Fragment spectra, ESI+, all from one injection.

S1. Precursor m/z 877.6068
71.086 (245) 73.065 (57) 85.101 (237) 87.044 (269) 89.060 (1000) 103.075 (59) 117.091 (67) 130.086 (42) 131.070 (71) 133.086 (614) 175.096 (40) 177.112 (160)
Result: Ion formula probably C43H89O17+. Another ion of the same compound would help confirm this. Eluted at 407 s.
Assigned peaks: 71.086: C5H11+; 73.065: C4H9O+; 85.101: C6H13+; 87.044: C4H7O2+; 89.060: C4H9O2+; 103.075: C5H11O2+; 117.091: C6H13O2+; 131.070: C6H11O3+; 175.096: C8H15O4+; 177.112: C8H17O4+

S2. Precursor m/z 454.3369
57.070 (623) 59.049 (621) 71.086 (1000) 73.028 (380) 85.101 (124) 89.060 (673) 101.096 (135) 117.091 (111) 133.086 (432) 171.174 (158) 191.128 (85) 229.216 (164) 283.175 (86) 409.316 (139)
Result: Likely formula C22H44O8 ([M+NH4]+, ion C22H48NO8+). This scan alone may not settle the call. Eluted at 405 s.
Candidates for C22H44O8 [M+NH4]+, with the chance of each: CCCCCCCCCCOCCOCCOCCOCCOCCOCC(=O)O, p=19%; not listed, p=81%
Assigned peaks: 57.070: C4H9+; 59.049: C3H7O+; 71.086: C5H11+; 73.028: C3H5O2+; 85.101: C6H13+; 89.060: C4H9O2+; 101.096: C6H13O+; 117.091: C6H13O2+; 171.174: C11H23O+; 191.128: C9H19O4+; 229.216: C14H29O2+; 283.175: C12H27O7+; 409.316: C21H45O7+ (loss of CH3NO)

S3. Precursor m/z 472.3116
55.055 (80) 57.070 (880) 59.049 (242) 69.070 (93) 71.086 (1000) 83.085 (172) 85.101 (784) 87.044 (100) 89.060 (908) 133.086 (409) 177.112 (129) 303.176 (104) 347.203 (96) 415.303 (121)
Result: Tentative formulas, best first: C21H46NO10+, score 0.53. If C21H46NO10+: fragments: 177.112 C8H17O4+, 89.060 C4H9O2+, 87.044 C4H7O2+, 85.101 C6H13+, 83.085 C6H11+, 71.086 C5H11+, 69.070 C5H9+, 59.049 C3H7O+, 57.070 C4H9+, 55.055 C4H7+. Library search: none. Eluted at 409 s.

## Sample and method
Source given for the study: built environment
Mass spectrometer: Q Exactive
Run details: extract: 50% ethanol; method: C18 positive ESI Q Exactive Plus; material: metal surface swab; surface location: water_fountain; setting: office building
Study: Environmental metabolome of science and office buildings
Keywords: built environment
MassIVE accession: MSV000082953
